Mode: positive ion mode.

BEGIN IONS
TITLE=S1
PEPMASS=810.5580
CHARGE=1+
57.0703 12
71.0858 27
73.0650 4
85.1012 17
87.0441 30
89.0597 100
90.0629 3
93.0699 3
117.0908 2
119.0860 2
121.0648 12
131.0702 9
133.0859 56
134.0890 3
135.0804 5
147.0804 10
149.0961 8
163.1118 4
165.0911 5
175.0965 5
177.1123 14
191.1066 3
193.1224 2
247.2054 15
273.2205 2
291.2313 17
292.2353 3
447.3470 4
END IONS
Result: [M+NH4]+ of C41H76O14; a weak lead is CCCCCCCCCc1ccc(OCCOCCOCCOCCOCCOCCOCCOCCOCCOCCOCCOCCOCCO)cc1 or something close to it. tR 264 s.
Ranked candidates for C41H76O14 [M+NH4]+: CCCCCCCCCc1ccc(OCCOCCOCCOCCOCCOCCOCCOCCOCCOCCOCCOCCOCCO)cc1 (0.23); CCCCCCC(C)(C)c1ccc(OCCOCCOCCOCCOCCOCCOCCOCCOCCOCCOCCOCCOCCO)cc1 (0.05); CCC(C)CCC(CC)c1ccc(OCCOCCOCCOCCOCCOCCOCCOCCOCCOCCOCCOCCOCCO)cc1 (0.05); CCCCCC(C)(CC)c1ccc(OCCOCCOCCOCCOCCOCCOCCOCCOCCOCCOCCOCCOCCO)cc1 (0.03); other (0.64)
Fragment ions: 291.2313: C19H31O2+; 247.2054: C17H27O+; 177.1123: C8H17O4+; 175.0965: C8H15O4+; 165.0911: C10H13O2+; 147.0804: C10H11O+; 131.0702: C6H11O3+; 121.0648: C8H9O+; 89.0597: C4H9O2+; 87.0441: C4H7O2+; 85.1012: C6H13+; 71.0858: C5H11+; 57.0703: C4H9+

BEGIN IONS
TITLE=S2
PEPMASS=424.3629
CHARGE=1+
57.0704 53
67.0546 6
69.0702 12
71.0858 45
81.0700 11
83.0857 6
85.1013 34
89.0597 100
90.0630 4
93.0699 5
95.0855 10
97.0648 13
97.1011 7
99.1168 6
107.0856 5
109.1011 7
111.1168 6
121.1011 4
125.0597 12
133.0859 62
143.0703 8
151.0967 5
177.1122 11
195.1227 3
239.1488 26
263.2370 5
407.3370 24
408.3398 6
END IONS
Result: [M+NH4]+ of C22H46O6; a weak lead is Laureth-5, CCCCCCCCCCCCOCCOCCOCCOCCOCCO or something close to it. Class: Organooxygen compounds. tR 263 s.
Ranked candidates for C22H46O6 [M+NH4]+: Laureth-5, CCCCCCCCCCCCOCCOCCOCCOCCOCCO (0.67); CCCCCC(C)CCCCCOCCOCCOCCOCCOCCO (0.07); CCCCCCCCC(C)CCOCCOCCOCCOCCOCCO (0.06); CCCCCCC(C)CCCCOCCOCCOCCOCCOCCO (0.03); other (0.17)
Fragment ions: 407.3370: C22H47O6+; 239.1488: C10H23O6+; 151.0967: C6H15O4+; 143.0703: C7H11O3+; 125.0597: C7H9O2+; 111.1168: C8H15+; 109.1011: C8H13+; 107.0856: C8H11+; 99.1168: C7H15+; 97.1011: C7H13+; 97.0648: C6H9O+; 95.0855: C7H11+; 93.0699: C7H9+; 85.1013: C6H13+; 83.0857: C6H11+; 81.0700: C6H9+; 71.0858: C5H11+; 69.0702: C5H9+; 67.0546: C5H7+; 57.0704: C4H9+

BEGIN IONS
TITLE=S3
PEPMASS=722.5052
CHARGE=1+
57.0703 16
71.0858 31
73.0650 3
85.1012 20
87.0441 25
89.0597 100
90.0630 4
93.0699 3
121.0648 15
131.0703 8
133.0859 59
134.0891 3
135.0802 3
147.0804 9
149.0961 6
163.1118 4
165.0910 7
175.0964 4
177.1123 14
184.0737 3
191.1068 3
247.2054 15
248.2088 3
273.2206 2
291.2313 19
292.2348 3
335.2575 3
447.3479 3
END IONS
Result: [M+NH4]+ of C37H68O12; a weak lead is CCCCCCCCCc1ccc(OCCOCCOCCOCCOCCOCCOCCOCCOCCOCCOCCO)cc1 or something close to it. Class: Phenol ethers. tR 265 s.
Ranked candidates for C37H68O12 [M+NH4]+: CCCCCCCCCc1ccc(OCCOCCOCCOCCOCCOCCOCCOCCOCCOCCOCCO)cc1 (0.37); CCCCCCC(C)(C)c1ccc(OCCOCCOCCOCCOCCOCCOCCOCCOCCOCCOCCO)cc1 (0.11); CCC(C)CCC(CC)c1ccc(OCCOCCOCCOCCOCCOCCOCCOCCOCCOCCOCCO)cc1 (0.06); other (0.46)
Fragment ions: 291.2313: C19H31O2+; 247.2054: C17H27O+; 177.1123: C8H17O4+; 175.0964: C8H15O4+; 165.0910: C10H13O2+; 147.0804: C10H11O+; 131.0703: C6H11O3+; 121.0648: C8H9O+; 89.0597: C4H9O2+; 87.0441: C4H7O2+; 85.1012: C6H13+; 71.0858: C5H11+; 57.0703: C4H9+

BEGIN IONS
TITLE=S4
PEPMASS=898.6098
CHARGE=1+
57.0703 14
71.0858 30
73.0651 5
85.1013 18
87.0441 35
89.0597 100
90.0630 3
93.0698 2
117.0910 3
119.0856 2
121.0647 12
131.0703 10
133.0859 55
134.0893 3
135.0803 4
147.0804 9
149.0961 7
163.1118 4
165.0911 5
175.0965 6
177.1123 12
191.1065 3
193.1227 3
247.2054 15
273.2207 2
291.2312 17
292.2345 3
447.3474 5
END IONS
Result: [M+NH4]+ of C45H84O16; a weak lead is CCCCCCCCCc1ccc(OCCOCCOCCOCCOCCOCCOCCOCCOCCOCCOCCOCCOCCOCCOCCO)cc1 or something close to it. tR 263 s.
Ranked candidates for C45H84O16 [M+NH4]+: CCCCCCCCCc1ccc(OCCOCCOCCOCCOCCOCCOCCOCCOCCOCCOCCOCCOCCOCCOCCO)cc1 (0.39); CCC(C)CCC(CC)c1ccc(OCCOCCOCCOCCOCCOCCOCCOCCOCCOCCOCCOCCOCCOCCOCCO)cc1 (0.04); other (0.57)
Fragment ions: 447.3474: C28H47O4+; 291.2312: C19H31O2+; 247.2054: C17H27O+; 177.1123: C8H17O4+; 175.0965: C8H15O4+; 165.0911: C10H13O2+; 163.1118: C11H15O+; 147.0804: C10H11O+; 131.0703: C6H11O3+; 121.0647: C8H9O+; 89.0597: C4H9O2+; 87.0441: C4H7O2+; 85.1013: C6H13+; 73.0651: C4H9O+; 71.0858: C5H11+; 57.0703: C4H9+

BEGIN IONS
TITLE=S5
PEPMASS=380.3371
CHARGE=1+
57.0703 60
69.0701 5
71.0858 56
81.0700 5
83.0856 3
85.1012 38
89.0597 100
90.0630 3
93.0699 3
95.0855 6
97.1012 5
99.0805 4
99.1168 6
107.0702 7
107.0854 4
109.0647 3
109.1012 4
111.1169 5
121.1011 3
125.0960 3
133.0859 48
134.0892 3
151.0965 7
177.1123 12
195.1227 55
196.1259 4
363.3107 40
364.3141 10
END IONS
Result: [M+NH4]+ of C20H42O5; probably 3,6,9,12-Tetraoxatetracosan-1-ol, CCCCCCCCCCCCOCCOCCOCCOCCO or a near isomer. Class: Organooxygen compounds. tR 264 s.
Ranked candidates for C20H42O5 [M+NH4]+: 3,6,9,12-Tetraoxatetracosan-1-ol, CCCCCCCCCCCCOCCOCCOCCOCCO (0.78); 2-[2-[2-[2-(5-methylundecoxy)ethoxy]ethoxy]ethoxy]ethanol, CCCCCCC(C)CCCCOCCOCCOCCOCCO (0.05); other (0.17)
Fragment ions: 363.3107: C20H43O5+; 195.1227: C8H19O5+; 151.0965: C6H15O4+; 111.1169: C8H15+; 107.0702: C4H11O3+; 99.1168: C7H15+; 97.1012: C7H13+; 95.0855: C7H11+; 85.1012: C6H13+; 81.0700: C6H9+; 71.0858: C5H11+; 69.0701: C5H9+; 57.0703: C4H9+

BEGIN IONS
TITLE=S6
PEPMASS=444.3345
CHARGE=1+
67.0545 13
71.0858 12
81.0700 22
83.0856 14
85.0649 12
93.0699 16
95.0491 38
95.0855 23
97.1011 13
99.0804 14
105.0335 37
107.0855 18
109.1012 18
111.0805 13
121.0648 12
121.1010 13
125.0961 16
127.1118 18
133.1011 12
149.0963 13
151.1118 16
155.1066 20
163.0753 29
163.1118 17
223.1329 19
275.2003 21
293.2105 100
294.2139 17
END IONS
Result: Best ion formula, uncertain: C24H46NO6+. A better scan would help confirm this. tR 253 s.
Ranked candidates for C24H42O6 [M+NH4]+: CC(C)(C)CC(C)(C)c1ccc(OCCOCCOCCOCCOCCO)cc1 (0.41); other (0.59)
Fragment ions: 223.1329: C13H19O3+; 163.1118: C11H15O+; 163.0753: C10H11O2+; 155.1066: C9H15O2+; 151.1118: C10H15O+; 127.1118: C8H15O+; 121.0648: C8H9O+; 111.0805: C7H11O+; 109.1012: C8H13+; 107.0855: C8H11+; 105.0335: C7H5O+; 99.0804: C6H11O+; 97.1011: C7H13+; 95.0855: C7H11+; 95.0491: C6H7O+; 93.0699: C7H9+; 85.0649: C5H9O+; 83.0856: C6H11+; 81.0700: C6H9+; 71.0858: C5H11+; 67.0545: C5H7+

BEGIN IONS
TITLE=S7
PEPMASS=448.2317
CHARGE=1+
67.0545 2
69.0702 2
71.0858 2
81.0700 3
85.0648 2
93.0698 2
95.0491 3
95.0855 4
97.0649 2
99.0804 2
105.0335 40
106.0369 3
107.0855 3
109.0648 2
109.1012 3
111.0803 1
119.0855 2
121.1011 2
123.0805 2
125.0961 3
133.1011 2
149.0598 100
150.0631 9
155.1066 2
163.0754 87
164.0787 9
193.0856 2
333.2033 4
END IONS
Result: Ion C24H34NO7+, likely [M+NH4]+ of C24H30O7; structure open. Class: Benzene and substituted derivatives. tR 251 s.
Fragment ions: 163.0754: C10H11O2+; 149.0598: C9H9O2+; 105.0335: C7H5O+

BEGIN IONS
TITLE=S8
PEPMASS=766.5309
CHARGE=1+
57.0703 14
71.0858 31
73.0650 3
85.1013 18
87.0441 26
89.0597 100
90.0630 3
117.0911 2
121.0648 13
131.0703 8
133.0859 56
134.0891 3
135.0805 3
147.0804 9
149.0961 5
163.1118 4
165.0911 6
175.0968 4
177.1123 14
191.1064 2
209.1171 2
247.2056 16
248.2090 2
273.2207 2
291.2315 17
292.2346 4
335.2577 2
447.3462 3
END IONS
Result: [M+NH4]+ of C39H72O13; a weak lead is CCCCCCCCCc1ccc(OCCOCCOCCOCCOCCOCCOCCOCCOCCOCCOCCOCCO)cc1 or something close to it. tR 264 s.
Ranked candidates for C39H72O13 [M+NH4]+: CCCCCCCCCc1ccc(OCCOCCOCCOCCOCCOCCOCCOCCOCCOCCOCCOCCO)cc1 (0.33); CCCCCCC(C)(C)c1ccc(OCCOCCOCCOCCOCCOCCOCCOCCOCCOCCOCCOCCO)cc1 (0.04); other (0.63)
Fragment ions: 291.2315: C19H31O2+; 247.2056: C17H27O+; 177.1123: C8H17O4+; 175.0968: C8H15O4+; 165.0911: C10H13O2+; 147.0804: C10H11O+; 131.0703: C6H11O3+; 121.0648: C8H9O+; 89.0597: C4H9O2+; 87.0441: C4H7O2+; 85.1013: C6H13+; 71.0858: C5H11+; 57.0703: C4H9+

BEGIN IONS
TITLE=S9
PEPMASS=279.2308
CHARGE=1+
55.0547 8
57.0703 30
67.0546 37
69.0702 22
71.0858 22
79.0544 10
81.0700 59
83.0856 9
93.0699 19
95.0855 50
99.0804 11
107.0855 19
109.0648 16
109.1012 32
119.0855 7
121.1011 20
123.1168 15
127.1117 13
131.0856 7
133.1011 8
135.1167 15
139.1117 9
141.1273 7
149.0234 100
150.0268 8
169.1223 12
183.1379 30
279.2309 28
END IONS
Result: Ion formula C18H31O2+; adduct and structure open. Class: Fatty Acyls. tR 264 s.
Fragment ions: 279.2309: C18H31O2+ precursor; 183.1379: C11H19O2+; 169.1223: C10H17O2+; 141.1273: C9H17O+; 139.1117: C9H15O+; 135.1167: C10H15+; 131.0856: C10H11+; 127.1117: C8H15O+; 123.1168: C9H15+; 119.0855: C9H11+; 109.1012: C8H13+; 109.0648: C7H9O+; 107.0855: C8H11+; 99.0804: C6H11O+; 95.0855: C7H11+; 93.0699: C7H9+; 83.0856: C6H11+; 81.0700: C6H9+; 79.0544: C6H7+; 71.0858: C5H11+; 69.0702: C5H9+; 67.0546: C5H7+; 57.0703: C4H9+; 55.0547: C4H7+

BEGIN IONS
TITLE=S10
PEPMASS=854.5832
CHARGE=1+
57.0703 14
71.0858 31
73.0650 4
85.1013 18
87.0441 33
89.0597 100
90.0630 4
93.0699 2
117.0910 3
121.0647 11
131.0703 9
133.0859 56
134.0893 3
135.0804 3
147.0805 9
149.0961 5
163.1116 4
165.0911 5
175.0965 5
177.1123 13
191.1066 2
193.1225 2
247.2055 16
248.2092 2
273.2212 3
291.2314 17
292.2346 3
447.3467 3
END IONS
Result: [M+NH4]+ of C43H80O15; a weak lead is CCCCCCCCCc1ccc(OCCOCCOCCOCCOCCOCCOCCOCCOCCOCCOCCOCCOCCOCCO)cc1 or something close to it. Class: Phenol ethers. tR 263 s.
Ranked candidates for C43H80O15 [M+NH4]+: CCCCCCCCCc1ccc(OCCOCCOCCOCCOCCOCCOCCOCCOCCOCCOCCOCCOCCOCCO)cc1 (0.33); CCC(C)CCC(CC)c1ccc(OCCOCCOCCOCCOCCOCCOCCOCCOCCOCCOCCOCCOCCOCCO)cc1 (0.06); CCCCCCC(C)(C)c1ccc(OCCOCCOCCOCCOCCOCCOCCOCCOCCOCCOCCOCCOCCOCCO)cc1 (0.04); other (0.57)
Fragment ions: 291.2314: C19H31O2+; 247.2055: C17H27O+; 177.1123: C8H17O4+; 175.0965: C8H15O4+; 165.0911: C10H13O2+; 147.0805: C10H11O+; 131.0703: C6H11O3+; 121.0647: C8H9O+; 89.0597: C4H9O2+; 87.0441: C4H7O2+; 85.1013: C6H13+; 73.0650: C4H9O+; 71.0858: C5H11+; 57.0703: C4H9+

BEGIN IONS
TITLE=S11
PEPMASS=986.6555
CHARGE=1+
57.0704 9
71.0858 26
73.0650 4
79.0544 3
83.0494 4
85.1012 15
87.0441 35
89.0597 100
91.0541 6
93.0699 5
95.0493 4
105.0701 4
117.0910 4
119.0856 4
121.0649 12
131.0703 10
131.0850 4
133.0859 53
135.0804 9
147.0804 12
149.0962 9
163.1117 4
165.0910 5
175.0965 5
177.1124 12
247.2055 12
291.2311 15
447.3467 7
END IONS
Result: [M+NH4]+ of C49H92O18; a weak lead is CCCCCCCCCc1ccc(OCCOCCOCCOCCOCCOCCOCCOCCOCCOCCOCCOCCOCCOCCOCCOCCOCCO)cc1 or something close to it. tR 262 s.
Ranked candidates for C49H92O18 [M+NH4]+: CCCCCCCCCc1ccc(OCCOCCOCCOCCOCCOCCOCCOCCOCCOCCOCCOCCOCCOCCOCCOCCOCCO)cc1 (0.37); CCCCCCC(C)(C)c1ccc(OCCOCCOCCOCCOCCOCCOCCOCCOCCOCCOCCOCCOCCOCCOCCOCCOCCO)cc1 (0.08); CCCCCC(C)(CC)c1ccc(OCCOCCOCCOCCOCCOCCOCCOCCOCCOCCOCCOCCOCCOCCOCCOCCOCCO)cc1 (0.07); other (0.48)
Fragment ions: 447.3467: C28H47O4+; 291.2311: C19H31O2+; 247.2055: C17H27O+; 177.1124: C8H17O4+; 175.0965: C8H15O4+; 165.0910: C10H13O2+; 147.0804: C10H11O+; 131.0703: C6H11O3+; 121.0649: C8H9O+; 95.0493: C6H7O+; 93.0699: C7H9+; 91.0541: C7H7+; 89.0597: C4H9O2+; 87.0441: C4H7O2+; 85.1012: C6H13+; 83.0494: C5H7O+; 73.0650: C4H9O+; 71.0858: C5H11+; 57.0704: C4H9+

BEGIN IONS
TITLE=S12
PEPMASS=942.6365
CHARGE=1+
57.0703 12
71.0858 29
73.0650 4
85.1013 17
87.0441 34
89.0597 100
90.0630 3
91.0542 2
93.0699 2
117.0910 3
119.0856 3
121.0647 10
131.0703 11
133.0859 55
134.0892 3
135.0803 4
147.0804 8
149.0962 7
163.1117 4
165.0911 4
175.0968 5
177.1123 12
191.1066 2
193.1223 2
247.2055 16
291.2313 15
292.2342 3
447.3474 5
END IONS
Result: [M+NH4]+ of C47H88O17; a weak lead is CCCCCCCCCc1ccc(OCCOCCOCCOCCOCCOCCOCCOCCOCCOCCOCCOCCOCCOCCOCCOCCO)cc1 or something close to it. tR 262 s.
Ranked candidates for C47H88O17 [M+NH4]+: CCCCCCCCCc1ccc(OCCOCCOCCOCCOCCOCCOCCOCCOCCOCCOCCOCCOCCOCCOCCOCCO)cc1 (0.37); CCCCCCC(C)(C)c1ccc(OCCOCCOCCOCCOCCOCCOCCOCCOCCOCCOCCOCCOCCOCCOCCOCCO)cc1 (0.07); CCCCCC(C)(CC)c1ccc(OCCOCCOCCOCCOCCOCCOCCOCCOCCOCCOCCOCCOCCOCCOCCOCCO)cc1 (0.06); CCCC(C)(CC(C)C)c1ccc(OCCOCCOCCOCCOCCOCCOCCOCCOCCOCCOCCOCCOCCOCCOCCOCCO)cc1 (0.06); other (0.44)
Fragment ions: 447.3474: C28H47O4+; 291.2313: C19H31O2+; 247.2055: C17H27O+; 177.1123: C8H17O4+; 175.0968: C8H15O4+; 165.0911: C10H13O2+; 147.0804: C10H11O+; 131.0703: C6H11O3+; 121.0647: C8H9O+; 89.0597: C4H9O2+; 87.0441: C4H7O2+; 85.1013: C6H13+; 71.0858: C5H11+; 57.0703: C4H9+

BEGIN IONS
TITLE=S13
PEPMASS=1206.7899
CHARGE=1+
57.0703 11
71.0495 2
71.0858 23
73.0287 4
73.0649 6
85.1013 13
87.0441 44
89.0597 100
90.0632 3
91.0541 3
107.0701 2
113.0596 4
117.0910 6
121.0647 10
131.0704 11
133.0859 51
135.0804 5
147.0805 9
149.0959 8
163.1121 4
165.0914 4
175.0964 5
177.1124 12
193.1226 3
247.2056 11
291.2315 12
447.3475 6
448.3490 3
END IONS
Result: Likely CCCCCCCCCc1ccc(OCCOCCOCCOCCOCCOCCOCCOCCOCCOCCOCCOCCOCCOCCOCCOCCOCCOCCOCCOCCOCCOCCO)cc1 (C59H112O23, [M+NH4]+). tR 260 s.
Ranked candidates for C59H112O23 [M+NH4]+: CCCCCCCCCc1ccc(OCCOCCOCCOCCOCCOCCOCCOCCOCCOCCOCCOCCOCCOCCOCCOCCOCCOCCOCCOCCOCCOCCO)cc1 (0.70); other (0.30)
Fragment ions: 447.3475: C28H47O4+; 291.2315: C19H31O2+ (*CCOCCOc1ccc(CCCCCCCCC)cc1); 247.2056: C17H27O+ (*CCOc1ccc(CCCCCCCCC)cc1); 177.1124: C8H17O4+ (*CCOCCOCCOCCO); 175.0964: C8H15O4+; 147.0805: C10H11O+; 131.0704: C6H11O3+; 121.0647: C8H9O+; 117.0910: C6H13O2+; 89.0597: C4H9O2+ (*CCOCCO); 87.0441: C4H7O2+; 85.1013: C6H13+ (*CCCCCC); 73.0649: C4H9O+; 71.0858: C5H11+ (*CCCCC); 57.0703: C4H9+ (*CCCC)

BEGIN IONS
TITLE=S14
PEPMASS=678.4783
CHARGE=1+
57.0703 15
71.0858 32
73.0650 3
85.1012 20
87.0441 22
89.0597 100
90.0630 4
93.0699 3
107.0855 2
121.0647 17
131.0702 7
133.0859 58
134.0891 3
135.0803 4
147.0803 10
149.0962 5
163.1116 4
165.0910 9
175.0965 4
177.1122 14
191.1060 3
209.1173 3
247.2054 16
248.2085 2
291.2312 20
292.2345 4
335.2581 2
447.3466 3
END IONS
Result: [M+NH4]+ of C35H64O11; a weak lead is CCCCCCCCCc1ccc(OCCOCCOCCOCCOCCOCCOCCOCCOCCOCCO)cc1 or something close to it. tR 265 s.
Ranked candidates for C35H64O11 [M+NH4]+: CCCCCCCCCc1ccc(OCCOCCOCCOCCOCCOCCOCCOCCOCCOCCO)cc1 (0.18); CCCCCCC(C)(C)c1ccc(OCCOCCOCCOCCOCCOCCOCCOCCOCCOCCO)cc1 (0.14); CC(C)CC(C)CC(C)c1ccc(OCCOCCOCCOCCOCCOCCOCCOCCOCCOCCO)cc1 (0.06); other (0.62)
Fragment ions: 291.2312: C19H31O2+; 247.2054: C17H27O+; 177.1122: C8H17O4+; 165.0910: C10H13O2+; 147.0803: C10H11O+; 131.0702: C6H11O3+; 121.0647: C8H9O+; 89.0597: C4H9O2+; 87.0441: C4H7O2+; 85.1012: C6H13+; 71.0858: C5H11+; 57.0703: C4H9+

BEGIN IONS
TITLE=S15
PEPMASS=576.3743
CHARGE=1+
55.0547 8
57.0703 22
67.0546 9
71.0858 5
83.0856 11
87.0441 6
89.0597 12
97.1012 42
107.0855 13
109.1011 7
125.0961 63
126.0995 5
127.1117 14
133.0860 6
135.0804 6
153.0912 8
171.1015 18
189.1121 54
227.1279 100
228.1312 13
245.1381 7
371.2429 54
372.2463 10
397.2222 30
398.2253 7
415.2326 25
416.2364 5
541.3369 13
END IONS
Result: Best ion formula, uncertain: C29H54NO10+. tR 260 s.
Fragment ions: 541.3369: C29H49O9+; 415.2326: C21H35O8+; 371.2429: C20H35O6+; 245.1381: C12H21O5+; 227.1279: C12H19O4+; 189.1121: C9H17O4+; 171.1015: C9H15O3+; 153.0912: C9H13O2+; 127.1117: C8H15O+; 109.1011: C8H13+; 107.0855: C8H11+; 97.1012: C7H13+; 89.0597: C4H9O2+; 87.0441: C4H7O2+; 83.0856: C6H11+; 71.0858: C5H11+; 67.0546: C5H7+; 57.0703: C4H9+; 55.0547: C4H7+

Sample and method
Species: Homo sapiens
Acquired on: Q Exactive
Material: oral cavity swab
Time: day 1
Method: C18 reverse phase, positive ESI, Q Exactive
Extract: ethanol-water (9:1)
